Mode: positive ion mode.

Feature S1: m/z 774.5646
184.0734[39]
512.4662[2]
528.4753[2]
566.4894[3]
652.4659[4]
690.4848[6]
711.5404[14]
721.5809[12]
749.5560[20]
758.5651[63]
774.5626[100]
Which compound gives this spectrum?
Ion formula probably C42H81NO9P+. Eluted at 5.7 min.

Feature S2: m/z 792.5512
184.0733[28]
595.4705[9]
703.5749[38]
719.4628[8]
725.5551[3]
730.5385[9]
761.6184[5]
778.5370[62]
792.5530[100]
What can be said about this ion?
Ion formula probably C45H79NO8P+. Class: Glycerophospholipids. A better scan would help confirm this. Eluted at 5.9 min.
Annotated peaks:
  792.5530 = precursor
  778.5370 = C44H77NO8P+
  719.4628 = C41H68O8P+
  184.0733 = C5H15NO4P+

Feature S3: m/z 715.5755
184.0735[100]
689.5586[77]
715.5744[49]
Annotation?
Probably SM 35:2;O2, C40H79N2O6P, as [M+H]+. A better scan would help confirm this. Eluted at 5.8 min.
Annotated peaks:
  715.5744 = precursor
  689.5586 = C38H78N2O6P+
  184.0735 = C5H15NO4P+

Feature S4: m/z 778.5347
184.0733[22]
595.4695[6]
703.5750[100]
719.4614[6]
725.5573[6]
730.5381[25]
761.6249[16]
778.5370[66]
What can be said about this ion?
Ion formula probably C44H77NO8P+. Eluted at 5.9 min.

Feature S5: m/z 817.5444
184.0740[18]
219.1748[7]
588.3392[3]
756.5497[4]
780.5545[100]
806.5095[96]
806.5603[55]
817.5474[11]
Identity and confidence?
Composition C48H73N4O7+; not identified further. A better scan would help confirm this. Some main peaks are unassigned, so the spectrum may be mixed. Eluted at 5.8 min.

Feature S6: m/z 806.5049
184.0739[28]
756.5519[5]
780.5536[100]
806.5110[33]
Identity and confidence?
Ion formula probably C48H69N3NaO6+. This ion alone may not settle the call. Some main peaks are unassigned, so the spectrum may be mixed. Eluted at 5.8 min.

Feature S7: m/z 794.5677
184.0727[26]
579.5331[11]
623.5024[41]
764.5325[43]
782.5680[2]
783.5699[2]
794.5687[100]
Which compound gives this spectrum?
Ion formula probably C45H81NO8P+. Class: Glycerophospholipids. A better scan would help confirm this. Eluted at 6.3 min.
Annotated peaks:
  794.5687 = precursor
  764.5325 = C44H77O8P+•
  579.5331 = C37H71O4+
  184.0727 = C5H15NO4P+

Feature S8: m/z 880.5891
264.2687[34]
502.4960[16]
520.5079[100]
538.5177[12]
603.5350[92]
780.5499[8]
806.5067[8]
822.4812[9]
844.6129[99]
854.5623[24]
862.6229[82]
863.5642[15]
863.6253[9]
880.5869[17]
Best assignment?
Ion formula probably C45H87NO13P+. Eluted at 5.9 min.
Annotated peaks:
  880.5869 = precursor
  863.5642 = C45H84O13P+
  603.5350 = C39H71O4+
  538.5177 = C34H68NO3+
  520.5079 = C34H66NO2+
  502.4960 = C34H64NO+
  264.2687 = C18H34N+

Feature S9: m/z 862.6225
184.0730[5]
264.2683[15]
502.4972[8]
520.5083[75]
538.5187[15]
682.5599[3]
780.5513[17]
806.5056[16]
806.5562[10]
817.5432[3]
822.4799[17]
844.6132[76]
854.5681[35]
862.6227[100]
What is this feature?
A weak lead: Hex2Cer 34:1;O2, C46H87NO13, [M+H]+. Eluted at 5.9 min.
Annotated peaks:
  862.6227 = precursor
  844.6132 = C46H86NO12+
  780.5513 = C40H78NO13+
  682.5599 = C40H76NO7+
  538.5187 = C34H68NO3+
  520.5083 = C34H66NO2+
  502.4972 = C34H64NO+
  264.2683 = C18H34N+

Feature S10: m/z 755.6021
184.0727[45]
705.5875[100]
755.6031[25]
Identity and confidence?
Ion C43H84N2O6P+, likely [M+H]+ of C43H83N2O6P; structure open. Class: Sphingolipids. Eluted at 6.3 min.
Annotated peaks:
  755.6031 = precursor
  705.5875 = C39H82N2O6P+
  184.0727 = C5H15NO4P+

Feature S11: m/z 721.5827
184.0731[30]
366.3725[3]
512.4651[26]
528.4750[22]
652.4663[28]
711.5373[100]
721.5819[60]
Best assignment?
Ion formula probably C39H82N2O7P+. A better scan would help confirm this. Eluted at 5.7 min.

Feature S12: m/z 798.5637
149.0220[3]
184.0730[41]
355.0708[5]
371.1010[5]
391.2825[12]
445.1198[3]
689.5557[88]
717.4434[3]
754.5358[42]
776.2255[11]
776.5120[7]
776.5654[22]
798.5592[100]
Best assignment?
Ion formula probably C44H81NO9P+. Eluted at 5.6 min.

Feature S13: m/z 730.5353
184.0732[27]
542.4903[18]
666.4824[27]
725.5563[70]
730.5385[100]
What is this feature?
Ion formula probably C40H77NO8P+. Class: Glycerophospholipids. Eluted at 5.9 min.
Annotated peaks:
  730.5385 = precursor
  666.4824 = C38H69NO6P+
  184.0732 = C5H15NO4P+

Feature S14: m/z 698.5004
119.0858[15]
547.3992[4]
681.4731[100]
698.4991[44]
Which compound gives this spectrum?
Ion formula probably C42H68NO7+. Eluted at 6.2 min.
Chance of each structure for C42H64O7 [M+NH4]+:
  CCCCCCCCCCCCCCCCCC(=O)OCC(O)C1OC(c2ccc(C)c(C)c2)OC2COC(c3ccc(C)c(C)c3)OC21 14%
  not listed 86%
Annotated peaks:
  698.4991 = precursor
  681.4731 = C42H65O7+
  119.0858 = C9H11+

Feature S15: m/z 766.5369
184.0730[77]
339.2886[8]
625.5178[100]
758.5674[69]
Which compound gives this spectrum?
Ion formula probably C43H77NO8P+. Eluted at 6.6 min.

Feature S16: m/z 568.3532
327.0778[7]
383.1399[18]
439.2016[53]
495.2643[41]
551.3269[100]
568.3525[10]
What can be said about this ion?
Ion C34H51NO4P+, likely [M+NH4]+ of C34H47O4P; structure open. Eluted at 5.7 min.
Chance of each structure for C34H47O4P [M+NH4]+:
  bis(2,4-ditert-butylphenyl) phenyl phosphate, CC(C)(C)c1ccc(OP(=O)(Oc2ccccc2)Oc2ccc(C(C)(C)C)cc2C(C)(C)C)c(C(C)(C)C)c1 22%
  CC(C)(C)c1ccc(OP(=O)(Oc2ccc(C(C)(C)C)cc2)Oc2ccc(C(C)(C)C)cc2C(C)(C)C)cc1 (in silico) 12%
  not listed 66%
Annotated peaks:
  568.3525 = precursor
  551.3269 = C34H48O4P+
  495.2643 = C30H40O4P+
  439.2016 = C26H32O4P+
  383.1399 = C22H24O4P+
  327.0778 = C18H16O4P+

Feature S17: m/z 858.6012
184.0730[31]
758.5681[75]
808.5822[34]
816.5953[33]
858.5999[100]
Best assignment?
Ion formula probably C50H85NO8P+. A better scan would help confirm this. Eluted at 6.5 min.
Annotated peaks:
  858.5999 = precursor
  816.5953 = C48H83NO7P+
  808.5822 = C46H83NO8P+
  184.0730 = C5H15NO4P+

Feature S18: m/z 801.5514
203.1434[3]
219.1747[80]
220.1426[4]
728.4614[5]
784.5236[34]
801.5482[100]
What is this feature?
[M+NH4]+ of C48H69N3O6; best candidate, uncertain: Irganox 3114, CC(C)(C)c1cc(Cn2c(=O)n(Cc3cc(C(C)(C)C)c(O)c(C(C)(C)C)c3)c(=O)n(Cc3cc(C(C)(C)C)c(O)c(C(C)(C)C)c3)c2=O)cc(C(C)(C)C)c1O. Class: Benzene and substituted derivatives. Eluted at 5.8 min.
Chance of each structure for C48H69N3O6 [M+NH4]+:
  Irganox 3114, CC(C)(C)c1cc(Cn2c(=O)n(Cc3cc(C(C)(C)C)c(O)c(C(C)(C)C)c3)c(=O)n(Cc3cc(C(C)(C)C)c(O)c(C(C)(C)C)c3)c2=O)cc(C(C)(C)C)c1O 66%
  not listed 34%
Annotated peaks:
  801.5482 = precursor
  784.5236 = C48H70N3O6+
  728.4614 = C44H62N3O6+
  219.1747 = C15H23O+

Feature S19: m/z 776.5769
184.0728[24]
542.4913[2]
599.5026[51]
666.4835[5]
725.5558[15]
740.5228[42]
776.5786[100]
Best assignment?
Ion formula probably C42H83NO9P+. Class: Glycerophospholipids. A better scan would help confirm this. Eluted at 6.1 min.
Annotated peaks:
  776.5786 = precursor
  599.5026 = C39H67O4+
  184.0728 = C5H15NO4P+

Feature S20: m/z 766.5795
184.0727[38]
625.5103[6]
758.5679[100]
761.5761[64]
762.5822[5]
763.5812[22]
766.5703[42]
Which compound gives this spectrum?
Ion formula probably C44H81NO7P+. Some main peaks are unassigned, so the spectrum may be mixed. Eluted at 6.4 min.

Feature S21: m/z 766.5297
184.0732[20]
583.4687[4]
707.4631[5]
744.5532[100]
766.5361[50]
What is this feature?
Ion formula probably C41H78NNaO8P+. This ion alone may not settle the call. Some main peaks are unassigned, so the spectrum may be mixed. Eluted at 6.2 min.

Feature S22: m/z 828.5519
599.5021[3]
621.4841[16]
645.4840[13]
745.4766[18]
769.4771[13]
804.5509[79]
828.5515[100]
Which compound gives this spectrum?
Ion formula probably C46H80NNaO8P+. A better scan would help confirm this. Eluted at 6.1 min.

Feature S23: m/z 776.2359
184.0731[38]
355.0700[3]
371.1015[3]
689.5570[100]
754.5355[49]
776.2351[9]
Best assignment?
Reads as siloxane background ion. A better scan would help confirm this. Eluted at 5.6 min.

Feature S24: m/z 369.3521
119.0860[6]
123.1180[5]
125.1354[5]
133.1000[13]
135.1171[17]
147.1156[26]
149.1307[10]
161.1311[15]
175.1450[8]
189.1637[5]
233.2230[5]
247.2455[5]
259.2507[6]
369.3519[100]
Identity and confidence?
Composition C27H45+; not identified further. A better scan would help confirm this. Eluted at 6.0 min.

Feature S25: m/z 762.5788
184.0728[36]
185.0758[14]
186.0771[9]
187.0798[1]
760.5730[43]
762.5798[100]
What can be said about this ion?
Ion formula probably C43H82NNaO6P+. This ion alone may not settle the call. Eluted at 6.4 min.

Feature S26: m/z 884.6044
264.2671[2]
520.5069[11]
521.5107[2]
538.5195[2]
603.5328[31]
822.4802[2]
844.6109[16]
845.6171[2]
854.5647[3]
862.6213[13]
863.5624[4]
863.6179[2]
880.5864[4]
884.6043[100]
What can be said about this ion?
A weak lead: Hex2Cer 34:1;O2, C46H87NO13, [M+Na]+. This ion alone may not settle the call. Eluted at 5.9 min.
Annotated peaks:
  884.6043 = precursor
  854.5647 = C44H81NNaO13+
  538.5195 = C34H68NO3+

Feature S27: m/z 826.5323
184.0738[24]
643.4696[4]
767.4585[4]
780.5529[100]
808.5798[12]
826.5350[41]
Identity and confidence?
Ion formula probably C46H78NNaO8P+. This ion alone may not settle the call. Eluted at 5.6 min.

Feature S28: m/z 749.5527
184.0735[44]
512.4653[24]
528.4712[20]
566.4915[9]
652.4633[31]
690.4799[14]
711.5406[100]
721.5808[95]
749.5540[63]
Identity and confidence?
Ion C41H79N2NaO6P+, likely [M+Na]+ of C41H79N2O6P; structure open. Class: Sphingolipids. A better scan would help confirm this. Eluted at 5.7 min.
Annotated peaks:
  749.5540 = precursor
  690.4799 = C38H70NNaO6P+
  652.4633 = C35H68NNaO6P+

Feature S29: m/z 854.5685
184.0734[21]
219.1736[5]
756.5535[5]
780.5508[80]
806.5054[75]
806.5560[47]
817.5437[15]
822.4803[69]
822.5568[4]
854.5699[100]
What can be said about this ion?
Ion formula probably C50H81NO8P+. Eluted at 5.8 min.

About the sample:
Organism or sample type: Homo sapiens
Material: plasma
Data set: Metabolomics Workbench ST000668 - GNPS - Diet manipulation on the lipidome
